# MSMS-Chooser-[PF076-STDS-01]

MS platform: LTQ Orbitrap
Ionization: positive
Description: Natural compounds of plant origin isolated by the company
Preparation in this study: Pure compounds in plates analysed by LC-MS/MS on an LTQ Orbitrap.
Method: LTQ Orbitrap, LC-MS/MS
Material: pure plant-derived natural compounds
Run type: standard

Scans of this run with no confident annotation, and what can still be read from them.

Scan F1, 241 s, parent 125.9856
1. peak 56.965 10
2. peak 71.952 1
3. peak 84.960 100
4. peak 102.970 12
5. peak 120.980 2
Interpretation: Reads as calcium adduct ion (CaC3H4NO2+). (p = 0.89)

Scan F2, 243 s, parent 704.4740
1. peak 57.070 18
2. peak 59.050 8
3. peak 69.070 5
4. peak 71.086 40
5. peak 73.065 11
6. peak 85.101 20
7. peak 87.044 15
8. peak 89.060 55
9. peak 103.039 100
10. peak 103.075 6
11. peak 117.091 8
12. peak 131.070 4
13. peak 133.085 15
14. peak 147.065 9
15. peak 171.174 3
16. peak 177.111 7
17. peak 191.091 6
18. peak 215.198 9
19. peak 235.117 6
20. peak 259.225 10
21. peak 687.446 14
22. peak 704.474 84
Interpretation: Neutral losses: NH3 to 687.446. Small ions: 103.039 C4H7O3+, 89.060 C4H9O2+, 87.044 C4H7O2+, 85.101 C6H13+, 71.086 C5H11+, 59.050 C3H7O+, 57.070 C4H9+. Formula: undetermined. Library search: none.

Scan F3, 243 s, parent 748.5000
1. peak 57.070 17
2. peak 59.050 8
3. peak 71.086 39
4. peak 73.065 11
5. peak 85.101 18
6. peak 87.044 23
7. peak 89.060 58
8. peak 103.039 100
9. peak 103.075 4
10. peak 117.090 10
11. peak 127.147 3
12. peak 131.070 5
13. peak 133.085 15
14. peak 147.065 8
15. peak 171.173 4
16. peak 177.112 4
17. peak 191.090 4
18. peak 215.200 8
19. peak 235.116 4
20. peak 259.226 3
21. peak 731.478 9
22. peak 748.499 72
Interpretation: Small ions: 103.039 C4H7O3+, 89.060 C4H9O2+, 87.044 C4H7O2+, 85.101 C6H13+, 71.086 C5H11+, 59.050 C3H7O+, 57.070 C4H9+. Formula: undetermined. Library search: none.

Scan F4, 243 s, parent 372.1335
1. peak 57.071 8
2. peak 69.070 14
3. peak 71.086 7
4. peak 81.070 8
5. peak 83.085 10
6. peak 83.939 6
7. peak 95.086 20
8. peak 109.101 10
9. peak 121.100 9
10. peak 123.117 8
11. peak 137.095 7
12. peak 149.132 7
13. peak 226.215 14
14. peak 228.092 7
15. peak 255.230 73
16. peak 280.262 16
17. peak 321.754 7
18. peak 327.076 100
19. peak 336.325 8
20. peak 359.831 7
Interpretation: Neutral losses: C2H7N to 327.076. Small ions: 83.085 C6H11+, 81.070 C6H9+, 71.086 C5H11+, 69.070 C5H9+, 57.071 C4H9+. Formula: undetermined. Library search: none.

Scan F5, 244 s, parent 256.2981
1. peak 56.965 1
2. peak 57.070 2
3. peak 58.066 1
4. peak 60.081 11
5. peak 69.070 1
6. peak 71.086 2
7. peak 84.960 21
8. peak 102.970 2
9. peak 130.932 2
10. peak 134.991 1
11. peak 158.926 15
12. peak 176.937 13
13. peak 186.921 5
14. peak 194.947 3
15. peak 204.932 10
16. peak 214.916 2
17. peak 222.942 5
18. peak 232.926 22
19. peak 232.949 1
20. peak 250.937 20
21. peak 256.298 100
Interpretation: Small ions: 71.086 C5H11+, 60.081 C3H10N+, 57.070 C4H9+. Formula: undetermined. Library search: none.

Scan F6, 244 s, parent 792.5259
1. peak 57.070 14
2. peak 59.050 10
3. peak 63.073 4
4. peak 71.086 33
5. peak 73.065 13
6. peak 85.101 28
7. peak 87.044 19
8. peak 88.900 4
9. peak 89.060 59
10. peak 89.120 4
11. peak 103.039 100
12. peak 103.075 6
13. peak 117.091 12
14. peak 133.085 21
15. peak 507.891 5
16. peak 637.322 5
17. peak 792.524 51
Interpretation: Small ions: 103.039 C4H7O3+, 89.060 C4H9O2+, 87.044 C4H7O2+, 85.101 C6H13+, 71.086 C5H11+, 59.050 C3H7O+, 57.070 C4H9+. Formula: undetermined. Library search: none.

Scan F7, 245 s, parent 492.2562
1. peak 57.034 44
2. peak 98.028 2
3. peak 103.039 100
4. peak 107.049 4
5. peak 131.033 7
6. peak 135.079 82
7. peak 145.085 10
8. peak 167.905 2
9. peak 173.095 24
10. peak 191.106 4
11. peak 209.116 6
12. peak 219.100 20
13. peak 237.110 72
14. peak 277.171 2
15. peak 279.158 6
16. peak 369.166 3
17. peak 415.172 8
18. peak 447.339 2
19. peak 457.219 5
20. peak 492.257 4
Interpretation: Small ions: 103.039 C4H7O3+, 57.034 C3H5O+. Formula: undetermined. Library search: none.

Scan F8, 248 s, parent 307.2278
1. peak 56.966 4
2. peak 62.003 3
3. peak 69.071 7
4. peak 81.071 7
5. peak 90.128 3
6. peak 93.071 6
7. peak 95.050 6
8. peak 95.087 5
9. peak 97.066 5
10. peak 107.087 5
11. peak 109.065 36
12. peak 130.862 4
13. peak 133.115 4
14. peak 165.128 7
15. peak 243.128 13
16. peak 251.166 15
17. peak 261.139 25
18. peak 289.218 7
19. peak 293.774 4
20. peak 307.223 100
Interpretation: Neutral losses: H2O to 289.218, C4H8 to 251.166. Small ions: 107.087 C8H11+, 95.087 C7H11+, 93.071 C7H9+, 81.071 C6H9+, 69.071 C5H9+. Formula: undetermined. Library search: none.
